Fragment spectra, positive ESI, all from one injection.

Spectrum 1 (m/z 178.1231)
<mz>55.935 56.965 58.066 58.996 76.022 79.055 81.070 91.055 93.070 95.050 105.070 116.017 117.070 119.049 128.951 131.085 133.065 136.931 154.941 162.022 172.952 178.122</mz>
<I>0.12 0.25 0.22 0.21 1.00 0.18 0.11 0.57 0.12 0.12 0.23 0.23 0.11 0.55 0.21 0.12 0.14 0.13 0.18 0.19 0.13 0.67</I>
Ion formula probably C11H16NO+. A better scan would help confirm this. Retention 2.1 min.

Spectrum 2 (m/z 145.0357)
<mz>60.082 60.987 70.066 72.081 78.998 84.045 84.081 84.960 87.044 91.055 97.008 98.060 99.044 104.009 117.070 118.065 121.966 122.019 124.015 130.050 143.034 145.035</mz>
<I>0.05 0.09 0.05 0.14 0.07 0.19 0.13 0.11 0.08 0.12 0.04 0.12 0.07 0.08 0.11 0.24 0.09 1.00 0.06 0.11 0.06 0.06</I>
Small ions: 99.044 C5H7O2+, 87.044 C4H7O2+, 84.045 C4H6NO+. Commonly read as 84.045 (glutamate or glutamine fragment), though other structures fit. No confident formula. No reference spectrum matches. Retention 2.2 min.

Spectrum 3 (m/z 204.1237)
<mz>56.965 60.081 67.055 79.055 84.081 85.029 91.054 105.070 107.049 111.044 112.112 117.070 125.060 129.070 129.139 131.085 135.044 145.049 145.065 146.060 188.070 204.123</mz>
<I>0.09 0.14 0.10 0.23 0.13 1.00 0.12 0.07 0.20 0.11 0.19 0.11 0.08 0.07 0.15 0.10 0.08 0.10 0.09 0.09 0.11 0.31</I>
Ion formula probably C9H18NO4+. A better scan would help confirm this. Retention 2.2 min.
Fragment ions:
m/z 60.081 C3H10N+ (loss of C6H8O4)
m/z 67.055 C5H7+ (loss of C4H11NO4)
m/z 79.055 C6H7+ (loss of C3H11NO4)
m/z 84.081 C5H10N+ (loss of C4H8O4)
m/z 85.029 C4H5O2+ (loss of C5H13NO2)
m/z 91.054 C7H7+ (loss of C2H11NO4)
m/z 105.070 C8H9+ (loss of CH9NO4)
m/z 107.049 C7H7O+ (loss of C2H11NO3)
m/z 111.044 C6H7O2+ (loss of C3H11NO2)
m/z 112.112 C7H14N+ (loss of C2H4O4)
m/z 125.060 C7H9O2+ (loss of C2H9NO2)
m/z 145.049 C6H9O4+ (loss of C3H9N)
m/z 204.123 C9H18NO4+ (precursor)

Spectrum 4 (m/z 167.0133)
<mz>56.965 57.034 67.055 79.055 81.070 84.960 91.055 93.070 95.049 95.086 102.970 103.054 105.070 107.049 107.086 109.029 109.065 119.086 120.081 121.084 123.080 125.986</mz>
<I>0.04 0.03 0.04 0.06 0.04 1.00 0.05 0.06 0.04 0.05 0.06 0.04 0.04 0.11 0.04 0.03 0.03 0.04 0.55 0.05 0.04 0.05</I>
No confident formula. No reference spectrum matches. Retention 2.2 min.

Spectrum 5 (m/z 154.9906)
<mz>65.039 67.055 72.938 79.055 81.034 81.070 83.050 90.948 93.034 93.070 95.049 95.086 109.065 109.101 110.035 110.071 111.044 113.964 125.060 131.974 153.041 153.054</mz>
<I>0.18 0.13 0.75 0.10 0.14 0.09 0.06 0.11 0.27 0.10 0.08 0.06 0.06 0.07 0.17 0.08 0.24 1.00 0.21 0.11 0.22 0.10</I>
Probably not a sample metabolite as such: iron adduct ion, FeC4H7N2O+. A better scan would help confirm this. Retention 2.2 min.

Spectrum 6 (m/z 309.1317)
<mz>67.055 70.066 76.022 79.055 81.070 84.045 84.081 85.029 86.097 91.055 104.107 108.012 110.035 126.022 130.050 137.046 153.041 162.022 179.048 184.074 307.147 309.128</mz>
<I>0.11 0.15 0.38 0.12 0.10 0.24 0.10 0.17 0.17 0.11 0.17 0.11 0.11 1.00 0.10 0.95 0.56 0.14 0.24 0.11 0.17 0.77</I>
Small ions: 130.050 C5H8NO3+, 110.035 C4H4N3O+, 104.107 C5H14NO+, 91.055 C7H7+, 86.097 C5H12N+, 85.029 C4H5O2+, 84.081 C5H10N+, 84.045 C4H6NO+, 81.070 C6H9+, 79.055 C6H7+, 70.066 C4H8N+, 67.055 C5H7+. Commonly read as 104.107 (choline), 84.045 (glutamate or glutamine fragment), 70.066 (proline immonium), though other structures fit. No confident formula. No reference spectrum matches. Retention 2.2 min.

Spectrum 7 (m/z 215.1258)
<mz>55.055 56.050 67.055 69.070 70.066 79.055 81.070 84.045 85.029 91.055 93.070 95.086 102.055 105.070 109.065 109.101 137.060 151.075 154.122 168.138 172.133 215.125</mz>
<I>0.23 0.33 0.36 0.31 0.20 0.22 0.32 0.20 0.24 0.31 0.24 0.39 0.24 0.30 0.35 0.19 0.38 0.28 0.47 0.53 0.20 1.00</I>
Small ions: 70.066 C4H8N+, 56.050 C3H6N+. Commonly read as 70.066 (proline immonium), though other structures fit. No confident formula. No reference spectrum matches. Retention 2.2 min.

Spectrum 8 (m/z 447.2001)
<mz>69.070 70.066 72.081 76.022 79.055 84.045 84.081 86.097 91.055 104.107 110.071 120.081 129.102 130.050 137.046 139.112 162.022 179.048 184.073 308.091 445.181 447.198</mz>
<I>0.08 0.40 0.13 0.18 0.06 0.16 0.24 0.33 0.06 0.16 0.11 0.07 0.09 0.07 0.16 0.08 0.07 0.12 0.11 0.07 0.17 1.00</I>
Small ions: 130.050 C5H8NO3+, 120.081 C8H10N+, 110.071 C5H8N3+, 104.107 C5H14NO+, 91.055 C7H7+, 86.097 C5H12N+, 84.081 C5H10N+, 84.045 C4H6NO+, 79.055 C6H7+, 72.081 C4H10N+, 70.066 C4H8N+, 69.070 C5H9+. Commonly read as 120.081 (phenylalanine immonium), 110.071 (histidine immonium), 104.107 (choline), though other structures fit. No confident formula. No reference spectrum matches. Retention 2.2 min.

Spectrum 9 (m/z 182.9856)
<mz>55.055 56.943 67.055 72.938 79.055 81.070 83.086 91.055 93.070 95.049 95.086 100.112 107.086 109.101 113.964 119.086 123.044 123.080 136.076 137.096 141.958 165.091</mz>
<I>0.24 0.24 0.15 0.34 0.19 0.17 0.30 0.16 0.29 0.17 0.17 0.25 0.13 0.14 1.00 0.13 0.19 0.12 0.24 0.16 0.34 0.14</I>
Probably not a sample metabolite as such: iron adduct ion, FeC5H7N2O2+. A better scan would help confirm this. Retention 2.3 min.

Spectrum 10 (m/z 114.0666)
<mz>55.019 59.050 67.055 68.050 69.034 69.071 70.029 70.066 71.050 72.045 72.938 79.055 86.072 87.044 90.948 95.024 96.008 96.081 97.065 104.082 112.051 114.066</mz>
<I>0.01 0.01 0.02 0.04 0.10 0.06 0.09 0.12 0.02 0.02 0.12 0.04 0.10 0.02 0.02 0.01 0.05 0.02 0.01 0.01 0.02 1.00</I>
The ion is C4H8N3O+. A better scan would help confirm this. Retention 2.3 min.

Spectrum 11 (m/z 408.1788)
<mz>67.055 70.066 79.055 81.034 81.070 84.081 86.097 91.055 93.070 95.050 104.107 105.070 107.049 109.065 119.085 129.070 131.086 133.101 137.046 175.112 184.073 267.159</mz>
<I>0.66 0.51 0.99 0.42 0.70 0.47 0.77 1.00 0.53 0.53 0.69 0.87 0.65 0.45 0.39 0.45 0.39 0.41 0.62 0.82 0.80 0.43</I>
Tentative formulas, best first: C24H26NO5+ (score 0.51, explains 95%). The first would be C24H25NO5 as [M+H]+. Assuming C24H26NO5+: assigned ions: 175.112 C12H15O+, 133.101 C10H13+, 131.086 C10H11+, 129.070 C10H9+, 119.085 C9H11+, 109.065 C7H9O+, 107.049 C7H7O+, 105.070 C8H9+, 104.107 C5H14NO+, 95.050 C6H7O+, 93.070 C7H9+, 91.055 C7H7+, 86.097 C5H12N+, 84.081 C5H10N+, 81.070 C6H9+, 81.034 C5H5O+, 79.055 C6H7+, 70.066 C4H8N+, 67.055 C5H7+. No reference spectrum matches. Retention 2.3 min.

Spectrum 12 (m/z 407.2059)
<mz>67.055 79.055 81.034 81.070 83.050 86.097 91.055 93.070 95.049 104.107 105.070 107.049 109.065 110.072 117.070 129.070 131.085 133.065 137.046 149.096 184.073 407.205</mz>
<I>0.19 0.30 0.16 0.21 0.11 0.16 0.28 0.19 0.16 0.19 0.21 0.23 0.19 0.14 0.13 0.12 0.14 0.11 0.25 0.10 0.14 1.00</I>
Small ions: 137.046 C5H5N4O+, 131.085 C10H11+, 129.070 C10H9+, 117.070 C9H9+, 110.072 C5H8N3+, 109.065 C7H9O+, 107.049 C7H7O+, 105.070 C8H9+, 104.107 C5H14NO+, 95.049 C6H7O+, 93.070 C7H9+, 91.055 C7H7+, 86.097 C5H12N+, 83.050 C5H7O+, 81.070 C6H9+, 81.034 C5H5O+, 79.055 C6H7+, 67.055 C5H7+. Commonly read as 110.072 (histidine immonium), 104.107 (choline), 91.055 (benzyl or tropylium), though other structures fit. Tentative formulas, best first: C23H27N4O3+ (score 0.17, explains 100%). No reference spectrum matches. Retention 2.3 min.

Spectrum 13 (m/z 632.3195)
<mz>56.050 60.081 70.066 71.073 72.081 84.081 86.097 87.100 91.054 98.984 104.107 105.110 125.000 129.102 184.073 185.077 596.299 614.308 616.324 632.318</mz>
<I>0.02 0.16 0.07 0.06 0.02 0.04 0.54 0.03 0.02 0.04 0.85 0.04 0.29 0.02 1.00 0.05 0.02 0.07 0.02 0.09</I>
Tentative formulas, best first: C30H51NO11P+ (score 0.56, explains 86%). Assuming C30H51NO11P+: fragment formulas: 614.308 C30H49NO10P+, 184.073 C5H15NO4P+, 125.000 C2H6O4P+, 104.107 C5H14NO+, 86.097 C5H12N+, 70.066 C4H8N+, 60.081 C3H10N+. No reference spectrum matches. Retention 2.3 min.

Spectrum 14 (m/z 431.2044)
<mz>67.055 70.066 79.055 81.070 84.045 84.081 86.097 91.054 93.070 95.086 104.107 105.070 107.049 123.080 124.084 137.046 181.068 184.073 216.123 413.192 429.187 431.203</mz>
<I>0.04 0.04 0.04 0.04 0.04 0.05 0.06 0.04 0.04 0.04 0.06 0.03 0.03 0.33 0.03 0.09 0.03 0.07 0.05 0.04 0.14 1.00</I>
Small ions: 107.049 C7H7O+, 105.070 C8H9+, 104.107 C5H14NO+, 95.086 C7H11+, 93.070 C7H9+, 91.054 C7H7+, 86.097 C5H12N+, 84.081 C5H10N+, 84.045 C4H6NO+, 81.070 C6H9+, 79.055 C6H7+, 70.066 C4H8N+, 67.055 C5H7+. Commonly read as 104.107 (choline), though other structures fit. No confident formula. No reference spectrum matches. Retention 2.3 min.

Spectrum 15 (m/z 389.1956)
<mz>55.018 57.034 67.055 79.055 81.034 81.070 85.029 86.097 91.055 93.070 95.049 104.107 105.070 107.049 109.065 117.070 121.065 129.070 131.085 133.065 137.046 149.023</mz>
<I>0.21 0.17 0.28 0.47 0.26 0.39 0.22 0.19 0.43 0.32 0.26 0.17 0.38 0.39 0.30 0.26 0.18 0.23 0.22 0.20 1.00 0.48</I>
Small ions: 131.085 C10H11+, 129.070 C10H9+, 117.070 C9H9+, 109.065 C7H9O+, 107.049 C7H7O+, 105.070 C8H9+, 104.107 C5H14NO+, 95.049 C6H7O+, 93.070 C7H9+, 91.055 C7H7+, 86.097 C5H12N+, 85.029 C4H5O2+, 81.070 C6H9+, 81.034 C5H5O+, 79.055 C6H7+, 67.055 C5H7+, 57.034 C3H5O+, 55.018 C3H3O+. Commonly read as 104.107 (choline), 91.055 (benzyl or tropylium), though other structures fit. No confident formula. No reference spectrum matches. Retention 2.3 min.

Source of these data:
Species: Mus musculus
MS platform: Q Exactive
Extract: methanol-water (1:1)
Material: heart slices
Method: C8 column, positive mode, Q Exactive
Latitude and longitude as deposited: 35.19 N, 97.44 W
Treatment: carnitine
Project: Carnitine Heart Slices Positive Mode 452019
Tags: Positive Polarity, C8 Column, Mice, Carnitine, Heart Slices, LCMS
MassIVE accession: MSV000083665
